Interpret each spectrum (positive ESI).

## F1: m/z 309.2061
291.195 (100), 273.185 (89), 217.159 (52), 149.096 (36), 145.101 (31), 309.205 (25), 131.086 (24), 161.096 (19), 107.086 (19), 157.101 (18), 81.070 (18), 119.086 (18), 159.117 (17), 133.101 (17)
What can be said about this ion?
[M+H]+ of C18H28O4; a weak lead is 16-B1-PhytoP (LMFA02030004), CCC(O)C=CC1=C(CCCCCCCC(=O)O)C(=O)CC1 or something close to it. Eluted at 466 s.
Peak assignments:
  81.070 C6H9+
  107.086 C8H11+
  119.086 C9H11+ (C9H18O4 lost)
  131.086 C10H11+ (C8H18O4 lost)
  133.101 C10H13+ (C8H16O4 lost)
  145.101 C11H13+ (C7H16O4 lost)
  149.096 C10H13O+ (C8H16O3 lost)
  157.101 C12H13+ (C6H16O4 lost)
  159.117 C12H15+ (C6H14O4 lost)
  161.096 C11H13O+ (C7H16O3 lost)
  217.159 C15H21O+ (C3H8O3 lost)
  273.185 C18H25O2+ (2 H2O lost)
  291.195 C18H27O3+ (H2O lost)
  309.205 C18H29O4+ (precursor)

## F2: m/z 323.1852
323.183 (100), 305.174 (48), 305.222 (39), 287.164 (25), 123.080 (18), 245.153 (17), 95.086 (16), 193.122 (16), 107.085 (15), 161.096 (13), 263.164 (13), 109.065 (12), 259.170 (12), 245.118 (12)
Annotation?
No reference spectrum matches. No formula scored well. Losses from the precursor: H2O to 305.174, 2 H2O to 287.164, C2H4O2 to 263.164, CH2O2 + H2O to 259.170. Fragments with one fitting formula: 123.080 C8H11O+, 109.065 C7H9O+, 107.085 C8H11+, 95.086 C7H11+. Eluted at 466 s.

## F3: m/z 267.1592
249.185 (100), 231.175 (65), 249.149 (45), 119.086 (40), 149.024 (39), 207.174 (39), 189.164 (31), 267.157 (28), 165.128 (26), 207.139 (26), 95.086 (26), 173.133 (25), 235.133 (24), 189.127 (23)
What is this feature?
Ion formula C15H23O4+; adduct and structure open. Eluted at 471 s.
Peak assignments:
  95.086 C7H11+ (C8H12O4 lost)
  119.086 C9H11+ (C6H12O4 lost)
  165.128 C11H17O+ (C4H6O3 lost)
  173.133 C13H17+ (C2H6O4 lost)
  189.127 C13H17O+ (C2H6O3 lost)
  189.164 C14H21+ (CH2O4 lost)
  207.139 C13H19O2+ (C2H4O2 lost)
  235.133 C14H19O3+ (CH4O lost)
  249.149 C15H21O3+ (H2O lost)
  267.157 C15H23O4+ (precursor)

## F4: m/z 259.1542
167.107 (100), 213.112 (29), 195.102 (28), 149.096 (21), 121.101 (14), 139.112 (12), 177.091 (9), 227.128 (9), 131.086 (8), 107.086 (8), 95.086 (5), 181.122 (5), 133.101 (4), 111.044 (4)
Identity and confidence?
[M+H]+ of C13H22O5; a weak lead is dimethyl 4-oxoundecanedioate, COC(=O)CCCCCCC(=O)CCC(=O)OC or something close to it. Eluted at 476 s.
Peak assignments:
  95.086 C7H11+ (C6H12O5 lost)
  107.086 C8H11+ (C5H12O5 lost)
  131.086 C10H11+ (C3H12O5 lost)
  133.101 C10H13+ (C3H10O5 lost)
  139.112 C9H15O+ (C4H8O4 lost)
  149.096 C10H13O+ (C3H10O4 lost)
  167.107 C10H15O2+ (C3H8O3 lost)
  177.091 C11H13O2+ (C2H10O3 lost)
  181.122 C11H17O2+ (C2H6O3 lost)
  195.102 C11H15O3+ (C2H8O2 lost)
  213.112 C11H17O4+ (C2H6O lost)
  227.128 C12H19O4+ (CH4O lost)
Structure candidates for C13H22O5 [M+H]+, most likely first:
  dimethyl 4-oxoundecanedioate, COC(=O)CCCCCCC(=O)CCC(=O)OC: 0.14
  not listed: 0.86

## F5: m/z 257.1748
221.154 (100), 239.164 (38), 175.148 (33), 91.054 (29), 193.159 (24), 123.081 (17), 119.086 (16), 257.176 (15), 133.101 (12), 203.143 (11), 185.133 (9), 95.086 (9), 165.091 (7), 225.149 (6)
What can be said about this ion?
Ion C14H25O4+, likely [M+H]+ of C14H24O4; structure open. Eluted at 478 s.
Peak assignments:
  91.054 C7H7+ (C7H18O4 lost)
  95.086 C7H11+ (C7H14O4 lost)
  119.086 C9H11+ (C5H14O4 lost)
  123.081 C8H11O+ (C6H14O3 lost)
  133.101 C10H13+ (C4H12O4 lost)
  175.148 C13H19+ (CH6O4 lost)
  185.133 C14H17+ (H8O4 lost)
  193.159 C13H21O+ (CH2O2 + H2O lost)
  203.143 C14H19O+ (3 H2O lost)
  221.154 C14H21O2+ (2 H2O lost)
  225.149 C13H21O3+ (CH4O lost)
  239.164 C14H23O3+ (H2O lost)
  257.176 C14H25O4+ (precursor)

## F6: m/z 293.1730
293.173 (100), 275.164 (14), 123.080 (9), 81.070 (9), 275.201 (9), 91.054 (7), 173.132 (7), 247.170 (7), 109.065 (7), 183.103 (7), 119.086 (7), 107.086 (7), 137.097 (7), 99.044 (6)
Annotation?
Ion formula probably C15H26NaO4+. Another ion of the same compound would help confirm this. Eluted at 488 s.
Peak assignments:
  81.070 C6H9+
  91.054 C7H7+
  99.044 C5H7O2+ (C10H19NaO2 lost)
  107.086 C8H11+ (C7H15NaO4 lost)
  109.065 C7H9O+ (C8H17NaO3 lost)
  119.086 C9H11+ (C6H15NaO4 lost)
  123.080 C8H11O+ (C7H15NaO3 lost)
  137.097 C9H13O+ (C6H13NaO3 lost)
  173.132 C13H17+ (C2H9NaO4 lost)
  183.103 C10H15O3+ (C5H11NaO lost)
  293.173 C15H26NaO4+ (precursor)

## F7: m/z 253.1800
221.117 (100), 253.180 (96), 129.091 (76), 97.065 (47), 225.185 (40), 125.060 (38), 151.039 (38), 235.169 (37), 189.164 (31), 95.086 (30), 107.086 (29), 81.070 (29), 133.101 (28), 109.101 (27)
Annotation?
Ion formula C15H25O3+; adduct and structure open. Eluted at 488 s.
Peak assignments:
  81.070 C6H9+ (C9H16O3 lost)
  95.086 C7H11+ (C8H14O3 lost)
  97.065 C6H9O+ (C9H16O2 lost)
  107.086 C8H11+ (C7H14O3 lost)
  109.101 C8H13+ (C7H12O3 lost)
  125.060 C7H9O2+ (C8H16O lost)
  129.091 C7H13O2+ (C8H12O lost)
  133.101 C10H13+ (C5H12O3 lost)
  189.164 C14H21+ (CH2O2 + H2O lost)
  225.185 C14H25O2+ (CO lost)
  235.169 C15H23O2+ (H2O lost)
  253.180 C15H25O3+ (precursor)

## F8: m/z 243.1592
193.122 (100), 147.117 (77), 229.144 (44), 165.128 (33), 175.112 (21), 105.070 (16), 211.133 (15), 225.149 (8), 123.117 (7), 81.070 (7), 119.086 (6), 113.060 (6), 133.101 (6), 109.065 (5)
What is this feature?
Tentatively the lipid FA 12:2;O2 methyl ester (C13H22O4, [M+H]+). Eluted at 489 s.
Peak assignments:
  81.070 C6H9+ (C7H14O4 lost)
  105.070 C8H9+ (C5H14O4 lost)
  109.065 C7H9O+ (C6H14O3 lost)
  113.060 C6H9O2+ (C7H14O2 lost)
  119.086 C9H11+ (C4H12O4 lost)
  123.117 C9H15+ (C4H8O4 lost)
  133.101 C10H13+ (C3H10O4 lost)
  147.117 C11H15+ (C2H8O4 lost)
  165.128 C11H17O+ (C2H6O3 lost)
  175.112 C12H15O+ (CH8O3 lost)
  193.122 C12H17O2+ (CH6O2 lost)
  211.133 C12H19O3+ (CH4O lost)
  225.149 C13H21O3+ (H2O lost)
  229.144 C12H21O4+ (CH2 lost)

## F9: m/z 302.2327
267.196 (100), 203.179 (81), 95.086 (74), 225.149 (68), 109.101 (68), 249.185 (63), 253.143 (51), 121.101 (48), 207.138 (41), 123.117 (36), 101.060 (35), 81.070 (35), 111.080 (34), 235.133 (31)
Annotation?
Ion C16H32NO4+, likely [M+NH4]+ of C16H28O4; structure open. Eluted at 492 s.
Peak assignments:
  81.070 C6H9+
  95.086 C7H11+
  101.060 C5H9O2+
  109.101 C8H13+ (C8H19NO4 lost)
  111.080 C7H11O+ (C9H21NO3 lost)
  123.117 C9H15+ (C7H17NO4 lost)
  203.179 C15H23+ (CH9NO4 lost)
  207.138 C13H19O2+ (C3H13NO2 lost)
  225.149 C13H21O3+ (C3H11NO lost)
  249.185 C16H25O2+ (2 H2O + NH3 lost)
  267.196 C16H27O3+ (H2O + NH3 lost)

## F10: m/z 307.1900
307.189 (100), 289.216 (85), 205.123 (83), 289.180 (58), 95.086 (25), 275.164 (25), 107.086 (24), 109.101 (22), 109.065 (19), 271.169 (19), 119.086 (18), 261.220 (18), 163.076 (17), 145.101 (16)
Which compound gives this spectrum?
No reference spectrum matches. No formula scored well. Losses from the precursor: H2O to 289.180, CH4O to 275.164, 2 H2O to 271.169. Fragments with one fitting formula: 145.101 C11H13+, 119.086 C9H11+, 109.101 C8H13+, 109.065 C7H9O+, 107.086 C8H11+, 95.086 C7H11+. Eluted at 503 s.

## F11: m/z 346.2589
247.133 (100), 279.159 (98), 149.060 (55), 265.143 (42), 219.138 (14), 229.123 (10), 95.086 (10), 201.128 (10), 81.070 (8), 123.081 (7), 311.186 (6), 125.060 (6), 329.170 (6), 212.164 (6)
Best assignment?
Ion formula probably C18H36NO5+. Some main peaks are unassigned, so the spectrum may be mixed. Eluted at 506 s.

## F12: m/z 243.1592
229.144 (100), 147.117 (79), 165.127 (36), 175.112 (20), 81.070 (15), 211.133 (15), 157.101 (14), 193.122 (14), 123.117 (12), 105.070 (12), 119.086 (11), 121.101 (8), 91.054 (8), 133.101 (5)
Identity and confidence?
Tentatively the lipid FA 12:2;O2 methyl ester (C13H22O4, [M+H]+). Eluted at 507 s.
Peak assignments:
  81.070 C6H9+ (C7H14O4 lost)
  91.054 C7H7+ (C6H16O4 lost)
  105.070 C8H9+ (C5H14O4 lost)
  119.086 C9H11+ (C4H12O4 lost)
  123.117 C9H15+ (C4H8O4 lost)
  133.101 C10H13+ (C3H10O4 lost)
  147.117 C11H15+ (C2H8O4 lost)
  157.101 C12H13+ (CH10O4 lost)
  165.127 C11H17O+ (C2H6O3 lost)
  175.112 C12H15O+ (CH8O3 lost)
  193.122 C12H17O2+ (CH6O2 lost)
  211.133 C12H19O3+ (CH4O lost)
  229.144 C12H21O4+ (CH2 lost)

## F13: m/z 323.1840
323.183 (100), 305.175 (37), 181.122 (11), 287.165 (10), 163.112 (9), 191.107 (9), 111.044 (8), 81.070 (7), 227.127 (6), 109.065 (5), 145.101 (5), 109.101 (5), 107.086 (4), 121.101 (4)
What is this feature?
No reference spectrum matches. No formula scored well. Fragments with one fitting formula: 163.112 C11H15O+, 145.101 C11H13+, 111.044 C6H7O2+, 109.101 C8H13+, 109.065 C7H9O+, 107.086 C8H11+, 81.070 C6H9+. Eluted at 516 s.

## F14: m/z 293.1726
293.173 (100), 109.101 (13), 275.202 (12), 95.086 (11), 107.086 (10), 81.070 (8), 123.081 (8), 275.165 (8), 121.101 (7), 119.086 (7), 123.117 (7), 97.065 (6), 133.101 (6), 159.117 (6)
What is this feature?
Ion C15H26NaO4+, likely [M+Na]+ of C15H26O4; structure open. Eluted at 525 s.
Peak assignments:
  81.070 C6H9+
  95.086 C7H11+ (C8H15NaO4 lost)
  97.065 C6H9O+ (C9H17NaO3 lost)
  107.086 C8H11+ (C7H15NaO4 lost)
  109.101 C8H13+ (C7H13NaO4 lost)
  119.086 C9H11+ (C6H15NaO4 lost)
  123.081 C8H11O+ (C7H15NaO3 lost)
  123.117 C9H15+ (C6H11NaO4 lost)
  133.101 C10H13+ (C5H13NaO4 lost)
  159.117 C12H15+ (C3H11NaO4 lost)
  293.173 C15H26NaO4+ (precursor)

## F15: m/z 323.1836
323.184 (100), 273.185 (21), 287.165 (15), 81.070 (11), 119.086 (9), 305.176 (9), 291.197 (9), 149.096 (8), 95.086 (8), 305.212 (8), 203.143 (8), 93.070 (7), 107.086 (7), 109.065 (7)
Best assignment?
Ion C16H28NaO5+, likely [M+Na]+ of C16H28O5; structure open. Another ion of the same compound would help confirm this. Eluted at 528 s.
Peak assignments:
  81.070 C6H9+
  93.070 C7H9+
  95.086 C7H11+
  107.086 C8H11+
  109.065 C7H9O+
  119.086 C9H11+
  149.096 C10H13O+ (C6H15NaO4 lost)
  203.143 C14H19O+ (C2H9NaO4 lost)
  323.184 C16H28NaO5+ (precursor)

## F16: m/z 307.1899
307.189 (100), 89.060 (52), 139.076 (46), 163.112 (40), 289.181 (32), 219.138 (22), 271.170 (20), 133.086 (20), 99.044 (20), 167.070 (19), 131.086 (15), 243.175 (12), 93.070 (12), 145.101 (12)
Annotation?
Ion formula probably C18H27O4+. This scan alone may not settle the call. Eluted at 535 s.
Peak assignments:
  93.070 C7H9+
  99.044 C5H7O2+
  131.086 C10H11+ (C8H16O4 lost)
  139.076 C8H11O2+ (C10H16O2 lost)
  145.101 C11H13+ (C7H14O4 lost)
  163.112 C11H15O+ (C7H12O3 lost)
  167.070 C9H11O3+ (C9H16O lost)
  219.138 C14H19O2+ (C4H8O2 lost)
  243.175 C17H23O+ (CH2O2 + H2O lost)
  271.170 C18H23O2+ (2 H2O lost)
  289.181 C18H25O3+ (H2O lost)
  307.189 C18H27O4+ (precursor)

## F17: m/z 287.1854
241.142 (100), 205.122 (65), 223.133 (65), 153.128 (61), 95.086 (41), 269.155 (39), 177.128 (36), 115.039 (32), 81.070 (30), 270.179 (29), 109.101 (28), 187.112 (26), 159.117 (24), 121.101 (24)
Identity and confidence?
Ion C15H27O5+, likely [M+H]+ of C15H26O5; structure open. Eluted at 536 s.
Peak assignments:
  81.070 C6H9+
  95.086 C7H11+ (C8H16O5 lost)
  109.101 C8H13+ (C7H14O5 lost)
  115.039 C5H7O3+ (C10H20O2 lost)
  153.128 C10H17O+ (C5H10O4 lost)
  159.117 C12H15+ (C3H12O5 lost)
  177.128 C12H17O+ (C3H10O4 lost)
  187.112 C13H15O+ (C2H12O4 lost)
  205.122 C13H17O2+ (C2H10O3 lost)
  223.133 C13H19O3+ (C2H8O2 lost)

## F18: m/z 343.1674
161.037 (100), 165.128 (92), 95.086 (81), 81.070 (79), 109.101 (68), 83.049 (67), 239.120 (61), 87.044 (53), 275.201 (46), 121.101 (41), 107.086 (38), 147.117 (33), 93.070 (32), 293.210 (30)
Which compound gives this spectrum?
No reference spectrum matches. Ranked ion formulas (unconfirmed): C17H28O5P+ 0.48. Fragments with one fitting formula: 165.128 C11H17O+, 147.117 C11H15+, 109.101 C8H13+, 107.086 C8H11+, 95.086 C7H11+, 93.070 C7H9+, 87.044 C4H7O2+, 83.049 C5H7O+, 81.070 C6H9+. Eluted at 544 s.

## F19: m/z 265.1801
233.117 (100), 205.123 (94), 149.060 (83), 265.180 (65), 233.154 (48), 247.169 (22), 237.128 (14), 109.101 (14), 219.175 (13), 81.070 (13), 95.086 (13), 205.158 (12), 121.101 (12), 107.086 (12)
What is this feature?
Ion C16H25O3+, likely [M+H]+ of C16H24O3; structure open. Eluted at 547 s.
Peak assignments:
  81.070 C6H9+ (C10H16O3 lost)
  95.086 C7H11+ (C9H14O3 lost)
  107.086 C8H11+ (C8H14O3 lost)
  109.101 C8H13+ (C8H12O3 lost)
  149.060 C9H9O2+ (C7H16O lost)
  205.123 C13H17O2+ (C3H8O lost)
  219.175 C15H23O+ (CH2O2 lost)
  233.154 C15H21O2+ (CH4O lost)
  247.169 C16H23O2+ (H2O lost)
  265.180 C16H25O3+ (precursor)

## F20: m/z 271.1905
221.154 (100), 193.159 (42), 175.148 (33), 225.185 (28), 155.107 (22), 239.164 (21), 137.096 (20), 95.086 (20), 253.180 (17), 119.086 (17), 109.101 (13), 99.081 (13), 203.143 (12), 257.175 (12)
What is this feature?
Tentatively the lipid FA 14:2;O2 methyl ester (C15H26O4, [M+H]+). Eluted at 550 s.
Peak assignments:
  95.086 C7H11+ (C8H16O4 lost)
  99.081 C6H11O+ (C9H16O3 lost)
  109.101 C8H13+ (C7H14O4 lost)
  119.086 C9H11+ (C6H16O4 lost)
  137.096 C9H13O+ (C6H14O3 lost)
  155.107 C9H15O2+ (C6H12O2 lost)
  175.148 C13H19+ (C2H8O4 lost)
  193.159 C13H21O+ (C2H6O3 lost)
  203.143 C14H19O+ (CH8O3 lost)
  221.154 C14H21O2+ (CH6O2 lost)
  225.185 C14H25O2+ (CH2O2 lost)
  239.164 C14H23O3+ (CH4O lost)
  253.180 C15H25O3+ (H2O lost)
  257.175 C14H25O4+ (CH2 lost)

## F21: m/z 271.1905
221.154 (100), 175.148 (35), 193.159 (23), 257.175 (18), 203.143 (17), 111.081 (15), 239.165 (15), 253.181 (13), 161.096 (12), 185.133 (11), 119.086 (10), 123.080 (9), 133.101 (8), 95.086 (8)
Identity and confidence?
Tentatively the lipid FA 14:2;O2 methyl ester (C15H26O4, [M+H]+). Eluted at 556 s.
Peak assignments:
  95.086 C7H11+ (C8H16O4 lost)
  111.081 C7H11O+ (C8H16O3 lost)
  119.086 C9H11+ (C6H16O4 lost)
  123.080 C8H11O+ (C7H16O3 lost)
  133.101 C10H13+ (C5H14O4 lost)
  175.148 C13H19+ (C2H8O4 lost)
  185.133 C14H17+ (CH10O4 lost)
  193.159 C13H21O+ (C2H6O3 lost)
  203.143 C14H19O+ (CH8O3 lost)
  221.154 C14H21O2+ (CH6O2 lost)
  239.165 C14H23O3+ (CH4O lost)
  253.181 C15H25O3+ (H2O lost)
  257.175 C14H25O4+ (CH2 lost)

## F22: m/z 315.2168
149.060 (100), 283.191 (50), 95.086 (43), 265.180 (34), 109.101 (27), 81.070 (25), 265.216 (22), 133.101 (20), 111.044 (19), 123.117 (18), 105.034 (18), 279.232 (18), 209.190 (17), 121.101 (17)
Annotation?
Ion C17H31O5+, likely [M+H]+ of C17H30O5; structure open. Eluted at 566 s.
Peak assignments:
  81.070 C6H9+
  95.086 C7H11+
  105.034 C7H5O+
  109.101 C8H13+
  111.044 C6H7O2+
  123.117 C9H15+ (C8H16O5 lost)
  133.101 C10H13+ (C7H18O5 lost)
  149.060 C9H9O2+ (C8H22O3 lost)
  209.190 C14H25O+ (C3H6O4 lost)
  265.180 C16H25O3+ (CH6O2 lost)
  283.191 C16H27O4+ (CH4O lost)

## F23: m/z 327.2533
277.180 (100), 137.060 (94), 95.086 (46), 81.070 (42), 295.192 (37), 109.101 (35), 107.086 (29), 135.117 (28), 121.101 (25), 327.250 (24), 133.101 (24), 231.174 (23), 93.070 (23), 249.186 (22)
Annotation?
Ion C19H35O4+, likely [M+H]+ of C19H34O4; structure open. Eluted at 569 s.
Peak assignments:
  81.070 C6H9+
  93.070 C7H9+
  95.086 C7H11+
  107.086 C8H11+
  109.101 C8H13+
  133.101 C10H13+ (C9H22O4 lost)
  135.117 C10H15+ (C9H20O4 lost)
  137.060 C8H9O2+ (C11H26O2 lost)
  231.174 C16H23O+ (C3H12O3 lost)
  249.186 C16H25O2+ (C3H10O2 lost)
  327.250 C19H35O4+ (precursor)

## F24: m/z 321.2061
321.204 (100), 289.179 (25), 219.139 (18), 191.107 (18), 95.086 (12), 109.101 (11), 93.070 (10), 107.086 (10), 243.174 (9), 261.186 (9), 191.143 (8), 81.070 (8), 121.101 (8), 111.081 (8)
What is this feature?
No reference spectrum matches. No formula scored well. Losses from the precursor: C2H4O2 to 261.186. Fragments with one fitting formula: 111.081 C7H11O+, 109.101 C8H13+, 107.086 C8H11+, 95.086 C7H11+, 93.070 C7H9+, 81.070 C6H9+. Eluted at 569 s.

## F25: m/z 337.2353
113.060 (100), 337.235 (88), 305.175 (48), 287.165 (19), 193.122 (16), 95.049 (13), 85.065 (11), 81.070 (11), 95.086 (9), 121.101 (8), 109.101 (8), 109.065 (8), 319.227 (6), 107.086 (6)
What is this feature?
Ion formula probably C18H34NaO4+. Another ion of the same compound would help confirm this. Eluted at 574 s.
Peak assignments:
  81.070 C6H9+
  85.065 C5H9O+
  95.049 C6H7O+
  95.086 C7H11+
  107.086 C8H11+
  109.065 C7H9O+
  109.101 C8H13+
  113.060 C6H9O2+
  337.235 C18H34NaO4+ (precursor)

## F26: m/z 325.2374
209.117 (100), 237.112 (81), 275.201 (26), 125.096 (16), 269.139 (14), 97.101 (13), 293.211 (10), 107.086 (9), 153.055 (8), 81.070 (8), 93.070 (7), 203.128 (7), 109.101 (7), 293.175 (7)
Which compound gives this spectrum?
Ion C19H33O4+, likely [M+H]+ of C19H32O4; structure open. Eluted at 575 s.
Peak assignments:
  81.070 C6H9+
  93.070 C7H9+
  97.101 C7H13+
  107.086 C8H11+
  109.101 C8H13+
  125.096 C8H13O+
  153.055 C8H9O3+ (C11H24O lost)
  203.128 C10H19O4+ (C9H14 lost)
  209.117 C12H17O3+ (C7H16O lost)
  275.201 C18H27O2+ (CH6O2 lost)
  293.211 C18H29O3+ (CH4O lost)

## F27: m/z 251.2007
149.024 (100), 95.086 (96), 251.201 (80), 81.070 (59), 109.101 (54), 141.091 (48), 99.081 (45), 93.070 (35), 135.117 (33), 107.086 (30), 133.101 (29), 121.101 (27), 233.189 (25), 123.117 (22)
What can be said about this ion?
Ion formula C16H27O2+; adduct and structure open. Eluted at 578 s.
Peak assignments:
  81.070 C6H9+ (C10H18O2 lost)
  93.070 C7H9+ (C9H18O2 lost)
  95.086 C7H11+ (C9H16O2 lost)
  99.081 C6H11O+ (C10H16O lost)
  107.086 C8H11+ (C8H16O2 lost)
  109.101 C8H13+ (C8H14O2 lost)
  123.117 C9H15+ (C7H12O2 lost)
  133.101 C10H13+ (C6H14O2 lost)
  135.117 C10H15+ (C6H12O2 lost)
  141.091 C8H13O2+ (C8H14 lost)
  251.201 C16H27O2+ (precursor)

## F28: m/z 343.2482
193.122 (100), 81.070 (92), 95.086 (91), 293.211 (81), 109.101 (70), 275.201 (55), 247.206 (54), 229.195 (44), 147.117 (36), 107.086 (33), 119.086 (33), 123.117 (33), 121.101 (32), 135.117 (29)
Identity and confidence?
Ion C19H35O5+, likely [M+H]+ of C19H34O5; structure open. Eluted at 578 s.
Peak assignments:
  81.070 C6H9+
  95.086 C7H11+
  107.086 C8H11+
  109.101 C8H13+
  119.086 C9H11+
  123.117 C9H15+
  135.117 C10H15+
  147.117 C11H15+ (C8H20O5 lost)
  229.195 C17H25+ (C2H10O5 lost)
  247.206 C17H27O+ (C2H8O4 lost)
  275.201 C18H27O2+ (CH8O3 lost)
  293.211 C18H29O3+ (CH6O2 lost)

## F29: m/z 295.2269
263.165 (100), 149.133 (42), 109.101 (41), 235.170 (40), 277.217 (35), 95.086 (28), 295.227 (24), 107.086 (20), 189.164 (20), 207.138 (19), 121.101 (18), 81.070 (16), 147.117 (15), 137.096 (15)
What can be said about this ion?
Ion formula C18H31O3+; adduct and structure open. Eluted at 579 s.
Peak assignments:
  81.070 C6H9+
  95.086 C7H11+
  107.086 C8H11+ (C10H20O3 lost)
  109.101 C8H13+ (C10H18O3 lost)
  137.096 C9H13O+ (C9H18O2 lost)
  147.117 C11H15+ (C7H16O3 lost)
  149.133 C11H17+ (C7H14O3 lost)
  189.164 C14H21+ (C4H10O3 lost)
  207.138 C13H19O2+ (C5H12O lost)
  235.170 C15H23O2+ (C3H8O lost)
  277.217 C18H29O2+ (H2O lost)
  295.227 C18H31O3+ (precursor)

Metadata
Source given for the study: environmental samples
Method: laboratory 1
Material: algae extract 45% in marine DOM
Extract: PPL solid-phase extraction
Title: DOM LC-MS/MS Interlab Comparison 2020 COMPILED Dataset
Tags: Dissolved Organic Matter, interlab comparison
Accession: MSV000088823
